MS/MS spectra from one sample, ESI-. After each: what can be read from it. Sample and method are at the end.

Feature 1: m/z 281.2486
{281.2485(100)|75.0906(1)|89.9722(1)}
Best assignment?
Tentative composition C18H33O2-. This scan alone may not settle the call. Eluted at 6.4 min. Energy setting: 40.

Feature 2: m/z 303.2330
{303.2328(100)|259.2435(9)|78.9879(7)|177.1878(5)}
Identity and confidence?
The ion is C20H31O2-. This scan alone may not settle the call. Eluted at 6.4 min. Energy setting: 40.

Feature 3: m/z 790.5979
{253.2171(100) C16H29O2-|730.5748(79) C41H81NO7P- (C2H4O2 lost)|281.2476(35) C18H33O2-|255.2334(33) C16H31O2-|78.9577(26)|301.8094(20)|301.7675(12)|723.5886(7) C40H84O8P- (C3HNO lost)|109.0003(6)|295.7113(6)|276.9107(6)|226.2484(6)|285.1735(5)}
What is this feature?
Likely the lipid PC O-34:1 (C42H84NO7P, [M+HCOO]-). Eluted at 6.4 min. Energy setting: 40.

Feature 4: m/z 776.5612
{329.2476(100) C22H33O2-|303.2327(78) C20H31O2-|776.5546(70) precursor|78.9578(62)|357.2783(45)|301.8116(26)|301.7692(20)|464.3148(14) C23H47NO6P-|140.0112(13) C2H7NO4P-|59.0126(13)|196.0392(13)|436.2875(10)|331.2680(10)|603.3033(10)}
Annotation?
Ion C45H79NO7P-, likely [M-H]- of C45H80NO7P; structure open. This scan alone may not settle the call. Eluted at 6.5 min. Energy setting: 40.

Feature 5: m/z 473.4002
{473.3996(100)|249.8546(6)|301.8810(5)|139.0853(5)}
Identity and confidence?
Tentative composition C31H53O3-. This scan alone may not settle the call. Eluted at 6.3 min. Energy setting: 40.

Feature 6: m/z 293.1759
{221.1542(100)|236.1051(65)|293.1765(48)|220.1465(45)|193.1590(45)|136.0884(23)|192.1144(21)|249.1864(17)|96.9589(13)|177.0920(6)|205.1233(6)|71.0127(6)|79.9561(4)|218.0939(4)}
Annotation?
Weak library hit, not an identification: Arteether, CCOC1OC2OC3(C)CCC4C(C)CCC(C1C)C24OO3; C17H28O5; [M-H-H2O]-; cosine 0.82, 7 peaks. Ranked ion formulas (unconfirmed): C17H25O4- (55% of fragment height). If C17H25O4-: fragments: 249.1864 C16H25O2-, 221.1542 C14H21O2-, 205.1233 C13H17O2-, 193.1590 C13H21O-, 177.0920 C11H13O2-. Losses from the precursor: CO2 to 249.1864. Eluted at 6.4 min. Energy setting: 40.

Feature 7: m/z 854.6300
{303.2329(100) C20H31O2-|780.5945(85)|307.2642(35) C20H35O2-|301.7933(27)|78.9580(21) O3P-|494.3621(18) C25H53NO6P-|476.3480(13)|59.9280(8)}
What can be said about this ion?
A weak lead: PC O-38:4, C46H86NO7P, [M+CH3COO]-. Eluted at 6.4 min. Energy setting: 40.

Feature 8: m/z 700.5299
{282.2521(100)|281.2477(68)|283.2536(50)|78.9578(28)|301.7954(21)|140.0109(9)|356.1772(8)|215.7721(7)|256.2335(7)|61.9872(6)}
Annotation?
The ion is C39H75NO7P-. Eluted at 6.3 min. Energy setting: 40.

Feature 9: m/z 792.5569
{329.2483(100) C22H33O2-|283.2648(62) C18H35O2-|269.2490(45) C17H33O2-|718.5778(32)|78.9580(31) O3P-|301.7867(25)|792.5545(24) precursor|59.0129(23) C2H3O2-|285.2594(22) C21H33-|480.3133(20)|255.2327(18) C16H31O2-|254.2213(15)|732.5824(14)|140.0101(12)}
Identity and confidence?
Ion C45H79NO8P-, likely [M-H]- of C45H80NO8P; structure open. Eluted at 6.4 min. Energy setting: 40.

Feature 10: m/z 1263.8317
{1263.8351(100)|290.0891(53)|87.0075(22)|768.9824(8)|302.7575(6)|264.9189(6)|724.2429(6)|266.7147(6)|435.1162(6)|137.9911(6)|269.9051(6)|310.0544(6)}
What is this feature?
The ion is C65H119N2O21-. This scan alone may not settle the call. Eluted at 6.4 min. Energy setting: 40.

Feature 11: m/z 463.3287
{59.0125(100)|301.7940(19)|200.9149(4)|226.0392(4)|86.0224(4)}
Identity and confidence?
Tentative composition C24H47O8-. Eluted at 6.3 min. Energy setting: 40.

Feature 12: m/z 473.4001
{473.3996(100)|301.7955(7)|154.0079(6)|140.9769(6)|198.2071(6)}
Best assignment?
Tentative composition C31H53O3-. This scan alone may not settle the call. Eluted at 6.5 min. Energy setting: 40.

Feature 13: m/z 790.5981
{281.2486(100) C18H33O2-|730.5781(68)|255.2324(32) C16H31O2-|253.2169(26) C16H29O2-|78.9579(19)|466.3319(5)|301.7816(5)|283.2616(3)|497.8097(3)|313.8907(3)|711.2960(3)|595.6642(3)|502.3369(2)|274.8936(2)}
Best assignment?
Likely the lipid PC O-34:1 (C42H84NO7P, [M+HCOO]-). Eluted at 6.3 min. Energy setting: 40.

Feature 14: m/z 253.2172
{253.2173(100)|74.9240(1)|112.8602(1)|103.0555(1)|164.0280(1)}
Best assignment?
The ion is C16H29O2-. This scan alone may not settle the call. Eluted at 6.5 min. Energy setting: 40.

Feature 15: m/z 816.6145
{307.2645(100) C20H35O2-|281.2484(96) C18H33O2-|756.5918(93) C43H83NO7P- (C2H4O2 lost)|78.9579(49)|301.7873(34)|279.2339(33)|729.5463(16) C44H76NO5P-•|152.9952(14) C3H6O5P-|339.3279(10)|283.2632(10) C18H35O2-|59.0126(9)|492.3479(8)|358.6502(7)|85.9489(6)}
Annotation?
Tentative composition C45H87NO9P-. Eluted at 6.4 min. Energy setting: 40.

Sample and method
Species: Homo sapiens; Rickettsia parkeri
Instrument: Thermo Q Exactive HF hybrid Orbitrap
Sample metadata: strain: A549; time: 4 days; material: A549 cells; treatment: Rickettsia parkeri infection
Study: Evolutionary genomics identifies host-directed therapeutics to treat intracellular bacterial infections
